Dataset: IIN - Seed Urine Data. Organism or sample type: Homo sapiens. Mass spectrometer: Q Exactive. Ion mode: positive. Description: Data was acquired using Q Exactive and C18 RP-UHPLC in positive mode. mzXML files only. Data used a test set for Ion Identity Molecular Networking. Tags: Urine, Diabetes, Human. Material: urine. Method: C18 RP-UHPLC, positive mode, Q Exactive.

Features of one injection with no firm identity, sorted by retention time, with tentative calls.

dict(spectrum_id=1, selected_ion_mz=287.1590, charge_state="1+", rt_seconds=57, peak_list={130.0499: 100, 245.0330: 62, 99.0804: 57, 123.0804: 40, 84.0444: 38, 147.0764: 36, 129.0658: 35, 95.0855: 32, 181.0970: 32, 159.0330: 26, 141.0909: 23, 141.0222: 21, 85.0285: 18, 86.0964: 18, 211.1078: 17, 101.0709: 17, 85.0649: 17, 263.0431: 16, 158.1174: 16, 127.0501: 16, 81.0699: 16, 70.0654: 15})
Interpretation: Ion formula probably C13H23N2O5+. Class: Carboxylic acids and derivatives. This scan alone may not settle the call.
Annotated peaks: 70.0654: C4H8N+ | 81.0699: C6H9+ | 84.0444: C4H6NO+ | 85.0285: C4H5O2+ | 85.0649: C5H9O+ | 86.0964: C5H12N+ | 95.0855: C7H11+ | 99.0804: C6H11O+ | 101.0709: C4H9N2O+ | 123.0804: C8H11O+ | 127.0501: C5H7N2O2+ | 129.0658: C5H9N2O2+ | 130.0499: C5H8NO3+ | 141.0909: C8H13O2+ | 147.0764: C5H11N2O3+ | 158.1174: C8H16NO2+ | 181.0970: C9H13N2O2+ | 211.1078: C10H15N2O3+ loss of C3H8O2

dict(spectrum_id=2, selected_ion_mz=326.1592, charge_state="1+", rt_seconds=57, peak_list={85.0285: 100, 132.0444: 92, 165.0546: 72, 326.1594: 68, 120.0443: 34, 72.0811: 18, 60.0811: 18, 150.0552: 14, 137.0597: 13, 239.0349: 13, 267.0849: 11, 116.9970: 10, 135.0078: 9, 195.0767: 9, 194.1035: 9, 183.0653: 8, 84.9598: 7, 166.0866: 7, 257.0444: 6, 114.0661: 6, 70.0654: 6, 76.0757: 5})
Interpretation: Likely formula C16H23NO6 ([M+H]+, ion C16H24NO6+).
Annotated peaks: 60.0811: C3H10N+ | 70.0654: C4H8N+ | 72.0811: C4H10N+ | 76.0757: C3H10NO+ | 85.0285: C4H5O2+ | 120.0443: C7H6NO+ | 132.0444: C8H6NO+ | 137.0597: C8H9O2+ | 150.0552: C8H8NO2+ | 165.0546: C9H9O3+ | 166.0866: C9H12NO2+ | 183.0653: C9H11O4+ | 267.0849: C13H15O6+ loss of C3H9N | 326.1594: C16H24NO6+ precursor

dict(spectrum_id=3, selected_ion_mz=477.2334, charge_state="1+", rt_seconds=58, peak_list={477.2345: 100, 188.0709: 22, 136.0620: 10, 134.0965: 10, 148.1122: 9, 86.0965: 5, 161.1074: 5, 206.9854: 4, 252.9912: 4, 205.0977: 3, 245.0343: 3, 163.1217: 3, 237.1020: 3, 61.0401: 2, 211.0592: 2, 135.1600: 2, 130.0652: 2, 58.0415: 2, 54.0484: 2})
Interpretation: Small ions: 161.1074 C10H13N2+, 148.1122 C10H14N+, 134.0965 C9H12N+, 130.0652 C9H8N+, 86.0965 C5H12N+.

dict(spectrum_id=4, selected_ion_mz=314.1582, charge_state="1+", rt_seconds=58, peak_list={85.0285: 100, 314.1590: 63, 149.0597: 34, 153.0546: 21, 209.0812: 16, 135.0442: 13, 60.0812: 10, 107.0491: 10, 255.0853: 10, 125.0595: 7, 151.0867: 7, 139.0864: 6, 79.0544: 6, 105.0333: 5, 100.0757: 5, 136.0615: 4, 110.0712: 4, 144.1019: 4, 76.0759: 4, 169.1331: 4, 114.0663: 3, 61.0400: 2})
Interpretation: Likely formula C15H23NO6 ([M+H]+, ion C15H24NO6+). Class: Fatty Acyls.
Annotated peaks: 60.0812: C3H10N+ | 76.0759: C3H10NO+ | 79.0544: C6H7+ | 85.0285: C4H5O2+ | 100.0757: C5H10NO+ | 105.0333: C7H5O+ | 107.0491: C7H7O+ | 125.0595: C7H9O2+ | 135.0442: C8H7O2+ | 144.1019: C7H14NO2+ | 149.0597: C9H9O2+ | 153.0546: C8H9O3+ | 209.0812: C11H13O4+ | 255.0853: C12H15O6+ loss of C3H9N | 314.1590: C15H24NO6+ precursor

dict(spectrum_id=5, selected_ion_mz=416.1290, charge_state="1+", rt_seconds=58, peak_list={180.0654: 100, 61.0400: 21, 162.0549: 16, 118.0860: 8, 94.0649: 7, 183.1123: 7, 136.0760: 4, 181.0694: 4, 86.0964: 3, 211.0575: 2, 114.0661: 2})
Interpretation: Tentative formulas, best first: C16H22N3O10+ (93% of fragment height). If right, neutral C16H21N3O10, [M+H]+. Under C16H22N3O10+: fragment formulas: 183.1123 C9H15N2O2+, 180.0654 C9H10NO3+, 162.0549 C9H8NO2+, 136.0760 C8H10NO+, 118.0860 C5H12NO2+, 94.0649 C6H8N+.

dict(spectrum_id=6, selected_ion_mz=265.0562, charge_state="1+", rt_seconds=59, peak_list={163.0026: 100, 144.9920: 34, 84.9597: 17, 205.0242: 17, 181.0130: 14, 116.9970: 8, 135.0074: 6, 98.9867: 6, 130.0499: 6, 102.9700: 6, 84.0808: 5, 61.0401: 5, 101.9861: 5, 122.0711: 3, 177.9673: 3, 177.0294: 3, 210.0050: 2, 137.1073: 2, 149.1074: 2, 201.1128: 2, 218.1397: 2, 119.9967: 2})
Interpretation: Small ions: 130.0499 C5H8NO3+.

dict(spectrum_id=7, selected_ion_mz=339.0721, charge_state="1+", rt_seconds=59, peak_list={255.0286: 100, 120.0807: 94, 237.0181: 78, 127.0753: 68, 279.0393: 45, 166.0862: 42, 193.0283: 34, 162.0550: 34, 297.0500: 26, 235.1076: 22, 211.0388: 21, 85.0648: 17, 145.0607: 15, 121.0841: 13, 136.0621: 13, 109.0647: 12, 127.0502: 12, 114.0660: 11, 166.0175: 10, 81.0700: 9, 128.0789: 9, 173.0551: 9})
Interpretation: Tentative formulas, best first: C16H11N4O5+ (83% of fragment height). Small ions: 173.0551 C6H9N2O4+, 145.0607 C5H9N2O3+, 127.0753 C7H11O2+, 127.0502 C5H7N2O2+, 120.0807 C8H10N+, 114.0660 C4H8N3O+, 109.0647 C7H9O+, 85.0648 C5H9O+, 81.0700 C6H9+.

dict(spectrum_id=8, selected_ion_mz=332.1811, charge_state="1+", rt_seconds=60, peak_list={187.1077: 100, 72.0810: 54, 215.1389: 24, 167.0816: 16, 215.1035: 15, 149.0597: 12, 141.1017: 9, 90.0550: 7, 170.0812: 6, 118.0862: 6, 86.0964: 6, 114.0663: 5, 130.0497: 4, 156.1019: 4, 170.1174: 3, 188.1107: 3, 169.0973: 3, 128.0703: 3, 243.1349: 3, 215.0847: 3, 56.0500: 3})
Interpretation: [M+H]+ of C14H25N3O6; a weak lead is Asp-Val-Val, CC(C)C(NC(=O)C(NC(=O)C(N)CC(=O)O)C(C)C)C(=O)O or something close to it.
Structure candidates for C14H25N3O6 [M+H]+, most likely first: Asp-Val-Val, CC(C)C(NC(=O)C(NC(=O)C(N)CC(=O)O)C(C)C)C(=O)O 0.15 | Val-Asp-Val, CC(C)C(N)C(=O)NC(CC(=O)O)C(=O)NC(C(=O)O)C(C)C 0.03 | none of these 0.82
Annotated peaks: 72.0810: C4H10N+ | 86.0964: C5H12N+ | 90.0550: C3H8NO2+ | 114.0663: C4H8N3O+ | 118.0862: C5H12NO2+ | 141.1017: C7H13N2O+ | 149.0597: C9H9O2+ | 167.0816: C8H11N2O2+ | 170.0812: C8H12NO3+ | 187.1077: C8H15N2O3+ | 215.1035: C9H15N2O4+ | 215.1389: C10H19N2O3+

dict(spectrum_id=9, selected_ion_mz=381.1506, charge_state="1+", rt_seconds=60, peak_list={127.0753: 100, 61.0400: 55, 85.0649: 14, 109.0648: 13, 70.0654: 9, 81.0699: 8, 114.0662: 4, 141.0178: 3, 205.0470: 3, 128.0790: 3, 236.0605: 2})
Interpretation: Small ions: 127.0753 C7H11O2+, 109.0648 C7H9O+, 85.0649 C5H9O+, 81.0699 C6H9+, 70.0654 C4H8N+.

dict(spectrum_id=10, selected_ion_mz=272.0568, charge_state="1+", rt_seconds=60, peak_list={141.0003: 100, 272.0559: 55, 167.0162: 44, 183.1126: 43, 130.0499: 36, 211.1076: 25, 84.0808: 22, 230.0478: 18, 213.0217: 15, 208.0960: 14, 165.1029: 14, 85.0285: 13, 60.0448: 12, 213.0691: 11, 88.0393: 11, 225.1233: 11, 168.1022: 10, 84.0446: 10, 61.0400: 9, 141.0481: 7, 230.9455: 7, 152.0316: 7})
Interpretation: Likely formula C9H15NO5S ([M+Na]+, ion C9H15NNaO5S+). This scan alone may not settle the call.
Annotated peaks: 60.0448: C2H6NO+ | 84.0446: C4H6NO+ | 84.0808: C5H10N+ | 85.0285: C4H5O2+ | 88.0393: C3H6NO2+ | 130.0499: C5H8NO3+ | 141.0003: C6H5O2S+ | 152.0316: C5H7NNaO3+ | 167.0162: C8H7O2S+ | 168.1022: C9H14NO2+ | 213.0217: C9H9O4S+ loss of H6NNaO | 230.0478: C9H12NO4S+ loss of H3NaO | 272.0559: C9H15NNaO5S+ precursor

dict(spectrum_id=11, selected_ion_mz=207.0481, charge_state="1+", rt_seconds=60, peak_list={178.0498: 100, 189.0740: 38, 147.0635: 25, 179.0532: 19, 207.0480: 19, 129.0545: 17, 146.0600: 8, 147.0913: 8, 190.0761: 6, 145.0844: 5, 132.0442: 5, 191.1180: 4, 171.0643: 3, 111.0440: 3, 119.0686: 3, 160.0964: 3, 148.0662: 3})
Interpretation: Likely formula C10H7NO4 ([M+H]+, ion C10H8NO4+). What was isolated is the M+1 isotope of that ion.

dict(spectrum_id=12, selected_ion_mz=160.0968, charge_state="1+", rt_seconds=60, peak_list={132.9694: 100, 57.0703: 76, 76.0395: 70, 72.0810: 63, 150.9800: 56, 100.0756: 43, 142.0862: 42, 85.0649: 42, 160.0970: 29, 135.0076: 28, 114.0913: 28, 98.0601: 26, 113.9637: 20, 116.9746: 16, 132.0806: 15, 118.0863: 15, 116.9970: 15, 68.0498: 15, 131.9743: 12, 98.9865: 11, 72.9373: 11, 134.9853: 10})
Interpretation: Likely formula C7H13NO3 ([M+H]+, ion C7H14NO3+). Class: Carboxylic acids and derivatives.
Structure candidates for C7H13NO3 [M+H]+, most likely first: Gly-C5:0, CCCCC(=O)NCC(=O)O 0.10 | none of these 0.90
Annotated peaks: 57.0703: C4H9+ | 68.0498: C4H6N+ loss of C3H8O3 | 72.0810: C4H10N+ loss of C3H4O3 | 76.0395: C2H6NO2+ loss of C5H8O | 85.0649: C5H9O+ loss of C2H5NO2 | 98.0601: C5H8NO+ loss of C2H6O2 | 100.0756: C5H10NO+ loss of C2H4O2 | 114.0913: C6H12NO+ loss of CH2O2 | 118.0863: C5H12NO2+ loss of C2H2O | 142.0862: C7H12NO2+ loss of H2O | 160.0970: C7H14NO3+ precursor

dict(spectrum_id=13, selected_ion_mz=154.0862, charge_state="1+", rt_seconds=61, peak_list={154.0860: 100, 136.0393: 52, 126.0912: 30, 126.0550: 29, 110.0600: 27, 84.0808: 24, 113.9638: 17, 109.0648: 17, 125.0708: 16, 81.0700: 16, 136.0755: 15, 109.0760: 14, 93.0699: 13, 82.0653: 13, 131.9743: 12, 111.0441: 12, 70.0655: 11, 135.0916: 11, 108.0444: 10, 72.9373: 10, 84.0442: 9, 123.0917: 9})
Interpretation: Ion formula probably C8H12NO2+.
Annotated peaks: 70.0655: C4H8N+ loss of C4H4O2 | 81.0700: C6H9+ loss of C2H3NO2 | 82.0653: C5H8N+ loss of C3H4O2 | 84.0442: C4H6NO+ loss of C4H6O | 84.0808: C5H10N+ loss of C3H2O2 | 93.0699: C7H9+ loss of CH3NO2 | 108.0444: C6H6NO+ loss of C2H6O | 109.0648: C7H9O+ loss of CH3NO | 110.0600: C6H8NO+ loss of C2H4O | 111.0441: C6H7O2+ loss of C2H5N | 126.0550: C6H8NO2+ loss of C2H4 | 126.0912: C7H12NO+ loss of CO | 136.0755: C8H10NO+ loss of H2O | 154.0860: C8H12NO2+ precursor

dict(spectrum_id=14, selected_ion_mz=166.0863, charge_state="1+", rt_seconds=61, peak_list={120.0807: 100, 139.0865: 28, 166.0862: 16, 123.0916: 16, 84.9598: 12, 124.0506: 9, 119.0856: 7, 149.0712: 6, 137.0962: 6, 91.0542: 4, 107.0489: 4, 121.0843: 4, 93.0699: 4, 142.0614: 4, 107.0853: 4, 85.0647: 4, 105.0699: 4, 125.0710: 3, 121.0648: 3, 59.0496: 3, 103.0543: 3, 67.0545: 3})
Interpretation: Ion formula C9H12NO2+; adduct and structure open.
Structure candidates, most likely first: Cinnamic acid, O=C(O)C=Cc1ccccc1 as [M+NH4]+ 0.26 | Phenylalanine, NC(Cc1ccccc1)C(=O)O as [M+H]+ 0.03 | none of these 0.71
Annotated peaks: 91.0542: C7H7+ loss of C2H5NO2 | 107.0489: C7H7O+ loss of C2H5NO | 120.0807: C8H10N+ loss of CH2O2 | 166.0862: C9H12NO2+ precursor

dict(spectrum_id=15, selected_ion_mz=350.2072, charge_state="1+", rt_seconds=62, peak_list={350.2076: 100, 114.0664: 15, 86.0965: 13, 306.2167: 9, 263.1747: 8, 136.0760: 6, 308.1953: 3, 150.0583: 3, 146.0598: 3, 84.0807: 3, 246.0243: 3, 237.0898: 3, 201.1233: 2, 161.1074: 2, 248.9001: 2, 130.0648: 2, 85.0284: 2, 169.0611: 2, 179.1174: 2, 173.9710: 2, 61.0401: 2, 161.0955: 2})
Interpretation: Ion formula probably C18H28N3O4+.
Annotated peaks: 84.0807: C5H10N+ | 85.0284: C4H5O2+ | 86.0965: C5H12N+ | 114.0664: C4H8N3O+ | 130.0648: C9H8N+ | 136.0760: C8H10NO+ | 146.0598: C9H8NO+ | 161.0955: C11H13O+ | 161.1074: C10H13N2+ | 169.0611: C7H9N2O3+ | 179.1174: C10H15N2O+ | 201.1233: C9H17N2O3+ | 263.1747: C15H23N2O2+ loss of C3H5NO2 | 306.2167: C17H28N3O2+ loss of CO2 | 308.1953: C16H26N3O3+ loss of C2H2O | 350.2076: C18H28N3O4+ precursor

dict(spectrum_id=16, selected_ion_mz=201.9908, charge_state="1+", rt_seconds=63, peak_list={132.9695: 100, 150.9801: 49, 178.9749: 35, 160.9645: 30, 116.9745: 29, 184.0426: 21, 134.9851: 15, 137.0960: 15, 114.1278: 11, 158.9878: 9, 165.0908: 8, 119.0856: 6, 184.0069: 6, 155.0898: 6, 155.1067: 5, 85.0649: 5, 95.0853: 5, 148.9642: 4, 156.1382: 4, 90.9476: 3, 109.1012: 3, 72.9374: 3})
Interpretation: Reads as inorganic or metal-containing ion.

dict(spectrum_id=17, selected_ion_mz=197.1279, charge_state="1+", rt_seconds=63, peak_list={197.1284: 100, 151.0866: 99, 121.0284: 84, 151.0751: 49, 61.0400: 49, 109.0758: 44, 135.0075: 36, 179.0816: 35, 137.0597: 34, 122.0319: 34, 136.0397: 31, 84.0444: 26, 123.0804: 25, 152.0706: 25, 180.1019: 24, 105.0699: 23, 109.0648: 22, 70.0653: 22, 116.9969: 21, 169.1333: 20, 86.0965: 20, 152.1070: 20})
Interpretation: Likely formula C10H16N2O2 ([M+H]+, ion C10H17N2O2+).
Annotated peaks: 70.0653: C4H8N+ | 84.0444: C4H6NO+ | 86.0965: C5H12N+ | 105.0699: C8H9+ loss of C2H8N2O2 | 109.0648: C7H9O+ loss of C3H8N2O | 109.0758: C6H9N2+ loss of C4H8O2 | 123.0804: C8H11O+ loss of C2H6N2O | 137.0597: C8H9O2+ loss of C2H8N2 | 151.0751: C9H11O2+ loss of CH6N2 | 151.0866: C8H11N2O+ loss of C2H6O | 152.0706: C8H10NO2+ loss of C2H7N | 152.1070: C9H14NO+ loss of CH3NO | 169.1333: C9H17N2O+ loss of CO | 180.1019: C10H14NO2+ loss of NH3 | 197.1284: C10H17N2O2+ precursor

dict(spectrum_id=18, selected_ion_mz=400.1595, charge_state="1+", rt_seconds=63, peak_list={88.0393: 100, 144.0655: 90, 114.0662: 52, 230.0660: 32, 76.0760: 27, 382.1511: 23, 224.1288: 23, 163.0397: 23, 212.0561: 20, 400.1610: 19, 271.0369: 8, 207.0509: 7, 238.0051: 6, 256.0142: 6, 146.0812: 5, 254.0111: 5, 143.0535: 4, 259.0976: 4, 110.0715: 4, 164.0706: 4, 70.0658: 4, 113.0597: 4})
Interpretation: Ion formula probably C18H26NO9+.
Annotated peaks: 76.0760: C3H10NO+ | 88.0393: C3H6NO2+ | 144.0655: C6H10NO3+ | 146.0812: C6H12NO3+ | 163.0397: C9H7O3+ | 164.0706: C9H10NO2+ | 212.0561: C9H10NO5+ | 224.1288: C12H18NO3+ | 230.0660: C9H12NO6+ | 382.1511: C18H24NO8+ loss of H2O | 400.1610: C18H26NO9+ precursor

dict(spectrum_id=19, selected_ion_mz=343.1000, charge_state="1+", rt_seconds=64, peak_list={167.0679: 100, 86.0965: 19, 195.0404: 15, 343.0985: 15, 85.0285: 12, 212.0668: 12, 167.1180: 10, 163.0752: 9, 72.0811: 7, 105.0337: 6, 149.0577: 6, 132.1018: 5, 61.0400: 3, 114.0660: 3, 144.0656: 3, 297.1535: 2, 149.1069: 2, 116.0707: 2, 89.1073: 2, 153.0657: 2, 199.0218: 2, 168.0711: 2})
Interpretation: Mass differences fit C6H8O6 to 167.0679. Small ions: 132.1018 C6H14NO2+, 86.0965 C5H12N+, 85.0285 C4H5O2+, 72.0811 C4H10N+.

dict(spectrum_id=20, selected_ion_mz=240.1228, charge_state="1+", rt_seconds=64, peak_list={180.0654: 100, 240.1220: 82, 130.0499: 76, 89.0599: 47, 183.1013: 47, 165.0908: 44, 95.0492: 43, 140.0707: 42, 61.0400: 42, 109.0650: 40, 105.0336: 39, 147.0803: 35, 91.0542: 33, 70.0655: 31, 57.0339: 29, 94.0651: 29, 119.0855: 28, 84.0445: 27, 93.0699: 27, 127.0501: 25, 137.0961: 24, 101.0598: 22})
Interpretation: Likely formula C12H17NO4 ([M+H]+, ion C12H18NO4+). Class: Carboxylic acids and derivatives.
Annotated peaks: 57.0339: C3H5O+ | 70.0655: C4H8N+ | 84.0445: C4H6NO+ | 89.0599: C4H9O2+ | 91.0542: C7H7+ | 93.0699: C7H9+ | 94.0651: C6H8N+ | 95.0492: C6H7O+ | 101.0598: C5H9O2+ | 105.0336: C7H5O+ | 109.0650: C7H9O+ | 119.0855: C9H11+ | 130.0499: C5H8NO3+ | 137.0961: C9H13O+ | 140.0707: C7H10NO2+ | 147.0803: C10H11O+ loss of C2H7NO3 | 165.0908: C10H13O2+ loss of C2H5NO2 | 180.0654: C9H10NO3+ loss of C3H8O | 183.1013: C10H15O3+ loss of C2H3NO | 240.1220: C12H18NO4+ precursor

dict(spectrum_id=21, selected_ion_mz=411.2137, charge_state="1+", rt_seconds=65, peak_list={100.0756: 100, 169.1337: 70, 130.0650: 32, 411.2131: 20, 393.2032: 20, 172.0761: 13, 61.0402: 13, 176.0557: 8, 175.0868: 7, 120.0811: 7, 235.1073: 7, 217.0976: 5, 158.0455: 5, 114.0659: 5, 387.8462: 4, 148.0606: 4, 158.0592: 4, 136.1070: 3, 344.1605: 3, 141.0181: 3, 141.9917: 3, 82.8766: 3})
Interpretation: Tentative formulas, best first: C21H27N6O3+ (84% of fragment height). Mass differences fit H2O to 393.2032. Small ions: 169.1337 C9H17N2O+, 130.0650 C9H8N+, 120.0811 C8H10N+, 100.0756 C5H10NO+.

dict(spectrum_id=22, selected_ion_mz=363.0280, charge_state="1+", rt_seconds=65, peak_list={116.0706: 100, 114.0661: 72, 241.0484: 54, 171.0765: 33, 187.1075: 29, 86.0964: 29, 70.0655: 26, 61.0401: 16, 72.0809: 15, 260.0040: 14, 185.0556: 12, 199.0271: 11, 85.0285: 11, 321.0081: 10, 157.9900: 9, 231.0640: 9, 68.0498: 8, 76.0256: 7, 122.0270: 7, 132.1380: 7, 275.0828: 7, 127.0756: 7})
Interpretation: Small ions: 132.1380 C7H18NO+, 127.0756 C7H11O2+, 116.0706 C5H10NO2+, 114.0661 C4H8N3O+, 86.0964 C5H12N+, 85.0285 C4H5O2+, 72.0809 C4H10N+, 70.0655 C4H8N+, 68.0498 C4H6N+.
